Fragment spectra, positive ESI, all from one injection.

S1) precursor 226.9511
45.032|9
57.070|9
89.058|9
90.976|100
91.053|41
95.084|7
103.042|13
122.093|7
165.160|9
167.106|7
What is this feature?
Not annotated. RT 24.3 min.

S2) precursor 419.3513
57.069|16 (C4H9+)
58.078|8
59.065|6
85.101|9 (C6H13+)
107.048|100 (C7H7O+)
125.081|7
127.145|6
144.935|6
149.023|14
149.058|18
Identity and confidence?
Likely formula C27H46O3 ([M+H]+, ion C27H47O3+). This scan alone may not settle the call. Confidence 0.92. RT 24.0 min.
Ranked candidates for C27H46O3 [M+H]+: octadecyl 3-(4-hydroxyphenyl)propanoate, CCCCCCCCCCCCCCCCCCOC(=O)CCc1ccc(O)cc1: 0.30; 3-(4-octadecoxyphenyl)propanoic acid, CCCCCCCCCCCCCCCCCCOc1ccc(CCC(=O)O)cc1: 0.03; none of these: 0.67

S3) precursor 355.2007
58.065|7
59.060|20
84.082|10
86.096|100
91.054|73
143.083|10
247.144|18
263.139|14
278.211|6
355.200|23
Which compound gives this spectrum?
Tentative formulas, best first: C21H27N2O3+, score 0.70. Top candidate: [M+H]+ of C21H26N2O3. Assuming C21H27N2O3+: peaks explained: 263.139 C14H19N2O3+, 247.144 C14H19N2O2+, 91.054 C7H7+, 86.096 C5H12N+, 84.082 C5H10N+, 59.060 C2H7N2+, 58.065 C3H8N+. RT 23.8 min.

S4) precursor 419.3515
45.036|9
57.069|14 (C4H9+)
59.060|13
72.882|10
86.105|14
107.049|100 (C7H7O+)
108.052|24
149.023|13
149.058|21
167.069|11 (C9H11O3+)
Annotation?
Ion formula probably C27H47O3+. Confidence 0.85. RT 23.8 min.
Ranked candidates for C27H46O3 [M+H]+: octadecyl 3-(4-hydroxyphenyl)propanoate, CCCCCCCCCCCCCCCCCCOC(=O)CCc1ccc(O)cc1: 0.10; 3-(4-octadecoxyphenyl)propanoic acid, CCCCCCCCCCCCCCCCCCOc1ccc(CCC(=O)O)cc1: 0.04; nonadecyl 2-(4-hydroxyphenyl)acetate, CCCCCCCCCCCCCCCCCCCOC(=O)Cc1ccc(O)cc1: 0.03; octadecyl 3-(2-hydroxyphenyl)propanoate, CCCCCCCCCCCCCCCCCCOC(=O)CCc1ccccc1O: 0.03; methyl 2-(4-octadecoxyphenyl)acetate, CCCCCCCCCCCCCCCCCCOc1ccc(CC(=O)OC)cc1: 0.03; none of these: 0.77

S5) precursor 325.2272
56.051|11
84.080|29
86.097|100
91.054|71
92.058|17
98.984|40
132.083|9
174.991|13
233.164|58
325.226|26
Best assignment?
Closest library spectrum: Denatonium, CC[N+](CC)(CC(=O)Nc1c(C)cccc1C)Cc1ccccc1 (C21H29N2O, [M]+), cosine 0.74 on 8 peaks; too weak to name it. Tentative formulas, best first: C21H29N2O+, score 0.10. Small ions: 91.054 C7H7+, 86.097 C5H12N+, 84.080 C5H10N+. Often a marker: 91.054 (benzyl or tropylium), 86.097 (leucine or isoleucine immonium), 84.080 (lysine or pipecolate immonium); isomers are possible. RT 23.8 min.

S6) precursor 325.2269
59.054|6
77.041|7
84.080|7 (C5H10N+)
86.096|100 (C5H12N+)
87.091|6 (C4H11N2+)
91.054|89 (C7H7+ benzyl/tropylium)
98.985|69
132.998|6
233.167|18
325.231|20 (precursor)
Annotation?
[M]+ of C21H29N2O, probably Denatonium, CC[N+](CC)(CC(=O)Nc1c(C)cccc1C)Cc1ccccc1. Likely class: Carboxylic acids and derivatives. Confidence 0.87. RT 23.8 min.
Ranked candidates for C21H29N2O [M]+: Denatonium, CC[N+](CC)(CC(=O)Nc1c(C)cccc1C)Cc1ccccc1: 0.87; none of these: 0.13

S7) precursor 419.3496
59.061|12
70.082|12
71.085|35 (C5H11+)
85.101|17 (C6H13+)
90.976|32
107.049|100 (C7H7O+)
108.052|27
121.064|38 (C8H9O+)
149.025|29
149.061|15
Best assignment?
Ion formula C27H47O3+; adduct and structure open. This scan alone may not settle the call. Confidence 0.92. RT 24.3 min.
Ranked candidates for C27H46O3 [M+H]+: octadecyl 3-(4-hydroxyphenyl)propanoate, CCCCCCCCCCCCCCCCCCOC(=O)CCc1ccc(O)cc1: 0.12; 21-(4-hydroxyphenyl)henicosanoic acid, O=C(O)CCCCCCCCCCCCCCCCCCCCc1ccc(O)cc1: 0.07; 3-(4-octadecoxyphenyl)propanoic acid, CCCCCCCCCCCCCCCCCCOc1ccc(CCC(=O)O)cc1: 0.06; 3-(4-hydroxyphenyl)propyl octadecanoate, CCCCCCCCCCCCCCCCCC(=O)OCCCc1ccc(O)cc1: 0.05; nonadecyl 2-(4-hydroxyphenyl)acetate, CCCCCCCCCCCCCCCCCCCOC(=O)Cc1ccc(O)cc1: 0.03; none of these: 0.67

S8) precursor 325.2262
51.033|7
58.065|7 (C3H8N+)
77.930|6
86.096|100 (C5H12N+)
91.054|73 (C7H7+ benzyl/tropylium)
92.056|7
98.984|37
132.991|7
233.166|28 (C14H21N2O+ loss of C7H8)
325.229|21 (precursor)
Identity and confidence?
[M]+ of C21H29N2O, probably Denatonium, CC[N+](CC)(CC(=O)Nc1c(C)cccc1C)Cc1ccccc1. Likely class: Carboxylic acids and derivatives. Confidence 0.87. RT 24.0 min.
Ranked candidates for C21H29N2O [M]+: Denatonium, CC[N+](CC)(CC(=O)Nc1c(C)cccc1C)Cc1ccccc1: 0.87; none of these: 0.13

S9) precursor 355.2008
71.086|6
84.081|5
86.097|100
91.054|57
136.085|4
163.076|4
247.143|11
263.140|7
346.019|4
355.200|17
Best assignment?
Tentative formulas, best first: C21H27N2O3+, score 0.70. Top candidate: [M+H]+ of C21H26N2O3. Assuming C21H27N2O3+: fragment formulas: 263.140 C14H19N2O3+, 247.143 C14H19N2O2+, 163.076 C10H11O2+, 91.054 C7H7+, 86.097 C5H12N+, 84.081 C5H10N+, 71.086 C5H11+. RT 23.8 min.

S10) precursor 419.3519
71.087|7
85.102|11 (C6H13+)
99.114|7
107.048|100 (C7H7O+)
108.052|12
113.130|6
149.023|17
149.060|11 (C9H9O2+)
216.924|12
227.146|10
What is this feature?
Ion formula C27H47O3+; adduct and structure open. This scan alone may not settle the call. Confidence 0.92. RT 24.2 min.
Ranked candidates for C27H46O3 [M+H]+: octadecyl 3-(4-hydroxyphenyl)propanoate, CCCCCCCCCCCCCCCCCCOC(=O)CCc1ccc(O)cc1: 0.12; 21-(4-hydroxyphenyl)henicosanoic acid, O=C(O)CCCCCCCCCCCCCCCCCCCCc1ccc(O)cc1: 0.07; 3-(4-octadecoxyphenyl)propanoic acid, CCCCCCCCCCCCCCCCCCOc1ccc(CCC(=O)O)cc1: 0.06; 3-(4-hydroxyphenyl)propyl octadecanoate, CCCCCCCCCCCCCCCCCC(=O)OCCCc1ccc(O)cc1: 0.05; nonadecyl 2-(4-hydroxyphenyl)acetate, CCCCCCCCCCCCCCCCCCCOC(=O)Cc1ccc(O)cc1: 0.03; none of these: 0.67

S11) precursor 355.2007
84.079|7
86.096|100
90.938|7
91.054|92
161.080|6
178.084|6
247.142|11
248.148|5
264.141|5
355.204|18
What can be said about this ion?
Small ions: 91.054 C7H7+, 86.096 C5H12N+. Often a marker: 91.054 (benzyl or tropylium), 86.096 (leucine or isoleucine immonium); isomers are possible. RT 24.0 min.

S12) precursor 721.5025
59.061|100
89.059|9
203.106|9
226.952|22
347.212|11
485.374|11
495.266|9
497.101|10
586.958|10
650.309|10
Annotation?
Small ions: 89.059 C4H9O2+, 59.061 C2H7N2+. RT 23.8 min.

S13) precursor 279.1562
57.069|9 (C4H9+)
89.016|9
121.040|22
149.023|100 (C8H5O3+ loss of C8H18O)
171.035|15
177.162|10 (C13H21+ loss of C3H2O4)
220.055|16
221.201|10
223.096|10 (C12H15O4+ loss of C4H8)
260.164|9
Annotation?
Likely formula C16H22O4 ([M+H]+, ion C16H23O4+). Likely class: Benzene and substituted derivatives. Confidence 0.76. RT 24.2 min.
Ranked candidates for C16H22O4 [M+H]+: Diisobutyl phthalate, CC(C)COC(=O)c1ccccc1C(=O)OCC(C)C: 0.13; none of these: 0.87

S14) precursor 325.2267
84.080|32 (C5H10N+)
86.096|100 (C5H12N+)
91.054|67 (C7H7+ benzyl/tropylium)
92.058|18
98.983|27
109.102|7 (C8H13+)
148.110|8
187.143|7
233.164|19 (C14H21N2O+ loss of C7H8)
325.224|7 (precursor)
What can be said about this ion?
[M]+ of C21H29N2O, probably Denatonium, CC[N+](CC)(CC(=O)Nc1c(C)cccc1C)Cc1ccccc1. Likely class: Carboxylic acids and derivatives. Confidence 0.88. RT 24.2 min.
Ranked candidates for C21H29N2O [M]+: Denatonium, CC[N+](CC)(CC(=O)Nc1c(C)cccc1C)Cc1ccccc1: 0.88; none of these: 0.12

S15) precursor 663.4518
135.005|11
383.137|17
384.134|16
439.200|47 (C26H32O4P+)
440.244|11
495.265|100 (C30H40O4P+ loss of C12H24)
496.263|18
551.323|11
551.391|13
663.458|70 (precursor)
What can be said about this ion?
Likely formula C42H63O4P ([M+H]+, ion C42H64O4P+). Likely class: Organic phosphoric acids and derivatives. Confidence 0.85. RT 23.9 min.
Ranked candidates for C42H63O4P [M+H]+: Tris(2,4-di-tert-butylphenyl)phosphate, CC(C)(C)c1ccc(OP(=O)(Oc2ccc(C(C)(C)C)cc2C(C)(C)C)Oc2ccc(C(C)(C)C)cc2C(C)(C)C)c(C(C)(C)C)c1: 0.22; tris(2,6-ditert-butylphenyl) phosphate, CC(C)(C)c1cccc(C(C)(C)C)c1OP(=O)(Oc1c(C(C)(C)C)cccc1C(C)(C)C)Oc1c(C(C)(C)C)cccc1C(C)(C)C: 0.10; tris(2,3-ditert-butylphenyl) phosphate, CC(C)(C)c1cccc(OP(=O)(Oc2cccc(C(C)(C)C)c2C(C)(C)C)Oc2cccc(C(C)(C)C)c2C(C)(C)C)c1C(C)(C)C: 0.04; tris(2,5-ditert-butylphenyl) phosphate, CC(C)(C)c1ccc(C(C)(C)C)c(OP(=O)(Oc2cc(C(C)(C)C)ccc2C(C)(C)C)Oc2cc(C(C)(C)C)ccc2C(C)(C)C)c1: 0.04; none of these: 0.60

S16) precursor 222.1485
84.081|11 (C5H10N+ loss of C8H10O2)
89.060|13
91.054|100 (C7H7+ loss of C6H13NO2)
92.057|13
103.054|11 (C8H7+ loss of C5H13NO2)
130.088|15
132.077|11
165.086|13
183.107|12
222.147|14 (precursor)
Annotation?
Ion formula probably C13H20NO2+. Confidence 0.79. RT 24.2 min.

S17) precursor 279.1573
45.053|11
85.025|10
87.044|11 (C4H7O2+ loss of C12H16O2)
89.060|11
90.979|13
99.014|15
121.029|16 (C7H5O2+ loss of C9H18O2)
125.097|10 (C8H13O+ loss of C8H10O3)
149.022|100 (C8H5O3+ loss of C8H18O)
201.046|22
Annotation?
Likely formula C16H22O4 ([M+H]+, ion C16H23O4+). Likely class: Benzene and substituted derivatives. Confidence 0.86. RT 24.1 min.
Ranked candidates for C16H22O4 [M+H]+: Dibutyl phthalate, CCCCOC(=O)c1ccccc1C(=O)OCCCC: 0.22; Diisobutyl phthalate, CC(C)COC(=O)c1ccccc1C(=O)OCC(C)C: 0.05; Octyl hydrogen phthalate, CCCCCCCCOC(=O)c1ccccc1C(=O)O: 0.04; none of these: 0.69

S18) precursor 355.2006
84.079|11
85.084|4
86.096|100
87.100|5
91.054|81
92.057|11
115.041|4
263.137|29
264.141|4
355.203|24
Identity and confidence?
Tentative formulas, best first: C21H27N2O3+, score 0.66. Top candidate: [M+H]+ of C21H26N2O3. Assuming C21H27N2O3+: fragments: 263.137 C14H19N2O3+, 91.054 C7H7+, 86.096 C5H12N+. RT 24.2 min.

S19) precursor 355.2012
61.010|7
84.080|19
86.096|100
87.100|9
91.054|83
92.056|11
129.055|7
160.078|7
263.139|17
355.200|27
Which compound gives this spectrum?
Tentative formulas, best first: C21H27N2O3+, score 0.30. Small ions: 91.054 C7H7+, 86.096 C5H12N+, 84.080 C5H10N+. Often a marker: 91.054 (benzyl or tropylium), 86.096 (leucine or isoleucine immonium), 84.080 (lysine or pipecolate immonium); isomers are possible. RT 24.0 min.

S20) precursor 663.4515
310.133|11
383.140|23 (C22H24O4P+)
439.199|37
440.203|10
495.266|100 (C30H40O4P+ loss of C12H24)
496.275|28 (C30H41O4P+•)
551.335|13
607.394|29 (C38H56O4P+ loss of C4H8)
608.401|22 (C38H57O4P+•)
663.450|35 (precursor)
Best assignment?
Tentatively Tris(2,4-di-tert-butylphenyl)phosphate, CC(C)(C)c1ccc(OP(=O)(Oc2ccc(C(C)(C)C)cc2C(C)(C)C)Oc2ccc(C(C)(C)C)cc2C(C)(C)C)c(C(C)(C)C)c1 or a related isomer (C42H63O4P, [M+H]+). Likely class: Organic phosphoric acids and derivatives. Confidence 0.69. RT 24.1 min.
Ranked candidates for C42H63O4P [M+H]+: Tris(2,4-di-tert-butylphenyl)phosphate, CC(C)(C)c1ccc(OP(=O)(Oc2ccc(C(C)(C)C)cc2C(C)(C)C)Oc2ccc(C(C)(C)C)cc2C(C)(C)C)c(C(C)(C)C)c1: 0.38; none of these: 0.62

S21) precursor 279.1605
57.070|20 (C4H9+)
93.033|11 (C6H5O+ loss of C10H18O3)
98.065|11
111.079|9 (C7H11O+ loss of C9H12O3)
121.026|21
123.055|9
123.082|9
149.023|100 (C8H5O3+ loss of C8H18O)
150.027|19
201.046|21
What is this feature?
Likely formula C16H22O4 ([M+H]+, ion C16H23O4+). Likely class: Benzene and substituted derivatives. This scan alone may not settle the call. Confidence 0.84. RT 24.3 min.

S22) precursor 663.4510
57.070|22 (C4H9+)
383.142|39 (C22H24O4P+)
439.203|61 (C26H32O4P+)
440.206|29
495.267|100 (C30H40O4P+ loss of C12H24)
496.268|26
551.323|25
607.402|19
608.384|11
663.452|59 (precursor)
Which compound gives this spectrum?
Likely formula C42H63O4P ([M+H]+, ion C42H64O4P+). Likely class: Organic phosphoric acids and derivatives. Confidence 0.86. RT 23.9 min.
Ranked candidates for C42H63O4P [M+H]+: Tris(2,4-di-tert-butylphenyl)phosphate, CC(C)(C)c1ccc(OP(=O)(Oc2ccc(C(C)(C)C)cc2C(C)(C)C)Oc2ccc(C(C)(C)C)cc2C(C)(C)C)c(C(C)(C)C)c1: 0.32; tris(2,5-ditert-butylphenyl) phosphate, CC(C)(C)c1ccc(C(C)(C)C)c(OP(=O)(Oc2cc(C(C)(C)C)ccc2C(C)(C)C)Oc2cc(C(C)(C)C)ccc2C(C)(C)C)c1: 0.06; tris(2,3-ditert-butylphenyl) phosphate, CC(C)(C)c1cccc(OP(=O)(Oc2cccc(C(C)(C)C)c2C(C)(C)C)Oc2cccc(C(C)(C)C)c2C(C)(C)C)c1C(C)(C)C: 0.05; tris(2,6-ditert-butylphenyl) phosphate, CC(C)(C)c1cccc(C(C)(C)C)c1OP(=O)(Oc1c(C(C)(C)C)cccc1C(C)(C)C)Oc1c(C(C)(C)C)cccc1C(C)(C)C: 0.04; none of these: 0.53

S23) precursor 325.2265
57.027|10
59.060|10 (C2H7N2+)
84.081|19 (C5H10N+)
86.096|94 (C5H12N+)
91.054|100 (C7H7+ benzyl/tropylium)
92.057|7
98.984|62
99.008|10
233.166|41 (C14H21N2O+ loss of C7H8)
325.229|19 (precursor)
Identity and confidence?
[M]+ of C21H29N2O, probably Denatonium, CC[N+](CC)(CC(=O)Nc1c(C)cccc1C)Cc1ccccc1. Likely class: Carboxylic acids and derivatives. Confidence 0.87. RT 24.2 min.
Ranked candidates for C21H29N2O [M]+: Denatonium, CC[N+](CC)(CC(=O)Nc1c(C)cccc1C)Cc1ccccc1: 0.87; none of these: 0.13

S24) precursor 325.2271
58.066|9 (C3H8N+)
84.081|10 (C5H10N+)
86.096|100 (C5H12N+)
91.054|96 (C7H7+ benzyl/tropylium)
98.984|49
111.043|11
142.940|9
174.994|9
233.164|25 (C14H21N2O+ loss of C7H8)
325.225|27 (precursor)
What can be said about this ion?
[M]+ of C21H29N2O, probably Denatonium, CC[N+](CC)(CC(=O)Nc1c(C)cccc1C)Cc1ccccc1. Likely class: Carboxylic acids and derivatives. Confidence 0.85. RT 24.0 min.
Ranked candidates for C21H29N2O [M]+: Denatonium, CC[N+](CC)(CC(=O)Nc1c(C)cccc1C)Cc1ccccc1: 0.85; none of these: 0.15

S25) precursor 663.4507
57.069|11 (C4H9+)
82.945|16
146.086|11
383.138|21 (C22H24O4P+)
383.265|12
439.203|66 (C26H32O4P+)
495.265|100 (C30H40O4P+ loss of C12H24)
552.342|18
607.391|19 (C38H56O4P+ loss of C4H8)
663.455|37 (precursor)
Annotation?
Likely formula C42H63O4P ([M+H]+, ion C42H64O4P+). Likely class: Organic phosphoric acids and derivatives. Confidence 0.87. RT 23.7 min.
Ranked candidates for C42H63O4P [M+H]+: Tris(2,4-di-tert-butylphenyl)phosphate, CC(C)(C)c1ccc(OP(=O)(Oc2ccc(C(C)(C)C)cc2C(C)(C)C)Oc2ccc(C(C)(C)C)cc2C(C)(C)C)c(C(C)(C)C)c1: 0.32; tris(2,6-ditert-butylphenyl) phosphate, CC(C)(C)c1cccc(C(C)(C)C)c1OP(=O)(Oc1c(C(C)(C)C)cccc1C(C)(C)C)Oc1c(C(C)(C)C)cccc1C(C)(C)C: 0.09; tris(2,5-ditert-butylphenyl) phosphate, CC(C)(C)c1ccc(C(C)(C)C)c(OP(=O)(Oc2cc(C(C)(C)C)ccc2C(C)(C)C)Oc2cc(C(C)(C)C)ccc2C(C)(C)C)c1: 0.09; tris(2,3-ditert-butylphenyl) phosphate, CC(C)(C)c1cccc(OP(=O)(Oc2cccc(C(C)(C)C)c2C(C)(C)C)Oc2cccc(C(C)(C)C)c2C(C)(C)C)c1C(C)(C)C: 0.06; CC(C)(C)c1cc(OP(=O)(Oc2ccc(C(C)(C)C)cc2C(C)(C)C)Oc2ccc(C(C)(C)C)cc2C(C)(C)C)cc(C(C)(C)C)c1: 0.04; none of these: 0.40

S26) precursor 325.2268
45.034|8 (C2H5O+)
79.052|7
86.096|84 (C5H12N+)
87.099|16
91.054|100 (C7H7+ benzyl/tropylium)
92.058|7
98.984|58
174.993|14
233.164|49 (C14H21N2O+ loss of C7H8)
325.227|18 (precursor)
Which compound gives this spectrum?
[M]+ of C21H29N2O, probably Denatonium, CC[N+](CC)(CC(=O)Nc1c(C)cccc1C)Cc1ccccc1. Likely class: Carboxylic acids and derivatives. Confidence 0.88. RT 24.0 min.
Ranked candidates for C21H29N2O [M]+: Denatonium, CC[N+](CC)(CC(=O)Nc1c(C)cccc1C)Cc1ccccc1: 0.88; none of these: 0.12

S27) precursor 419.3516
57.070|12 (C4H9+)
71.085|17 (C5H11+)
82.073|7
93.067|7
107.048|100 (C7H7O+)
108.052|14
121.067|8
149.022|24
149.059|27 (C9H9O2+)
216.925|9
What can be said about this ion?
Likely formula C27H46O3 ([M+H]+, ion C27H47O3+). This scan alone may not settle the call. Confidence 0.92. RT 24.0 min.
Ranked candidates for C27H46O3 [M+H]+: octadecyl 3-(4-hydroxyphenyl)propanoate, CCCCCCCCCCCCCCCCCCOC(=O)CCc1ccc(O)cc1: 0.30; 3-(4-octadecoxyphenyl)propanoic acid, CCCCCCCCCCCCCCCCCCOc1ccc(CCC(=O)O)cc1: 0.03; none of these: 0.67

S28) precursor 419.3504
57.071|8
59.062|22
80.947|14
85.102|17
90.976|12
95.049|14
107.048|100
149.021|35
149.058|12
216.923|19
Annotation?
Small ions: 85.102 C6H13+, 57.071 C4H9+. RT 24.0 min.

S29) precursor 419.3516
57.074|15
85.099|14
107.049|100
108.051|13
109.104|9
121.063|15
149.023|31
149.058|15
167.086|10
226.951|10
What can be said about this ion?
Ion formula C27H47O3+; adduct and structure open. This scan alone may not settle the call. RT 24.2 min.

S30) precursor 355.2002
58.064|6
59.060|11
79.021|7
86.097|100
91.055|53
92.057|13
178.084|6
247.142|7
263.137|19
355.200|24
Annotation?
Small ions: 91.055 C7H7+, 86.097 C5H12N+, 59.060 C2H7N2+, 58.064 C3H8N+. Often a marker: 91.055 (benzyl or tropylium), 86.097 (leucine or isoleucine immonium); isomers are possible. RT 24.0 min.

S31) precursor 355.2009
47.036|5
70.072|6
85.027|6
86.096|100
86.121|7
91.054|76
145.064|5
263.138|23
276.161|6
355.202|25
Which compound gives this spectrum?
Tentative formulas, best first: C21H27N2O3+, score 0.56. Top candidate: [M+H]+ of C21H26N2O3. Assuming C21H27N2O3+: assigned ions: 263.138 C14H19N2O3+, 145.064 C10H9O+, 91.054 C7H7+, 86.096 C5H12N+, 85.027 C4H5O2+. RT 23.8 min.

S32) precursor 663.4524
57.070|26 (C4H9+)
147.116|24 (C11H15+)
383.140|28 (C22H24O4P+)
439.205|44 (C26H32O4P+)
440.206|20
495.268|100 (C30H40O4P+ loss of C12H24)
496.271|30
551.327|38 (C34H48O4P+ loss of C8H16)
607.395|14 (C38H56O4P+ loss of C4H8)
663.456|46 (precursor)
Best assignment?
Likely Tris(2,4-di-tert-butylphenyl)phosphate, CC(C)(C)c1ccc(OP(=O)(Oc2ccc(C(C)(C)C)cc2C(C)(C)C)Oc2ccc(C(C)(C)C)cc2C(C)(C)C)c(C(C)(C)C)c1 or a close isomer (C42H63O4P, [M+H]+). Likely class: Organic phosphoric acids and derivatives. Confidence 0.70. RT 23.6 min.
Ranked candidates for C42H63O4P [M+H]+: Tris(2,4-di-tert-butylphenyl)phosphate, CC(C)(C)c1ccc(OP(=O)(Oc2ccc(C(C)(C)C)cc2C(C)(C)C)Oc2ccc(C(C)(C)C)cc2C(C)(C)C)c(C(C)(C)C)c1: 0.39; none of these: 0.61

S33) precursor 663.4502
57.070|13 (C4H9+)
206.087|14
317.174|17
383.139|32 (C22H24O4P+)
439.203|95 (C26H32O4P+)
495.268|100 (C30H40O4P+ loss of C12H24)
495.404|13
496.271|34
607.388|25 (C38H56O4P+ loss of C4H8)
663.456|47 (precursor)
Which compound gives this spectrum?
Likely formula C42H63O4P ([M+H]+, ion C42H64O4P+). Likely class: Organic phosphoric acids and derivatives. Confidence 0.83. RT 24.1 min.
Ranked candidates for C42H63O4P [M+H]+: Tris(2,4-di-tert-butylphenyl)phosphate, CC(C)(C)c1ccc(OP(=O)(Oc2ccc(C(C)(C)C)cc2C(C)(C)C)Oc2ccc(C(C)(C)C)cc2C(C)(C)C)c(C(C)(C)C)c1: 0.22; tris(2,6-ditert-butylphenyl) phosphate, CC(C)(C)c1cccc(C(C)(C)C)c1OP(=O)(Oc1c(C(C)(C)C)cccc1C(C)(C)C)Oc1c(C(C)(C)C)cccc1C(C)(C)C: 0.11; tris(2,5-ditert-butylphenyl) phosphate, CC(C)(C)c1ccc(C(C)(C)C)c(OP(=O)(Oc2cc(C(C)(C)C)ccc2C(C)(C)C)Oc2cc(C(C)(C)C)ccc2C(C)(C)C)c1: 0.05; tris(2,3-ditert-butylphenyl) phosphate, CC(C)(C)c1cccc(OP(=O)(Oc2cccc(C(C)(C)C)c2C(C)(C)C)Oc2cccc(C(C)(C)C)c2C(C)(C)C)c1C(C)(C)C: 0.04; none of these: 0.58

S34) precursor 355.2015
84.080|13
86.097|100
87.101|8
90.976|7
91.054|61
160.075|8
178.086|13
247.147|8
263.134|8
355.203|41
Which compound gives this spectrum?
Tentative formulas, best first: C21H27N2O3+, score 0.32. Small ions: 91.054 C7H7+, 86.097 C5H12N+, 84.080 C5H10N+. Often a marker: 91.054 (benzyl or tropylium), 86.097 (leucine or isoleucine immonium); isomers are possible. RT 24.2 min.

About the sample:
Sample origin: Nepenthes x ventrata
Mass spectrometer: Bruker Daltonics maXis series
Method: diluted 1:10 injection, positive mode
Material: pitcher tissue
Treatment: untreated (no prey)
Extract: non-polar (MTBE)
Time: 72 h
Data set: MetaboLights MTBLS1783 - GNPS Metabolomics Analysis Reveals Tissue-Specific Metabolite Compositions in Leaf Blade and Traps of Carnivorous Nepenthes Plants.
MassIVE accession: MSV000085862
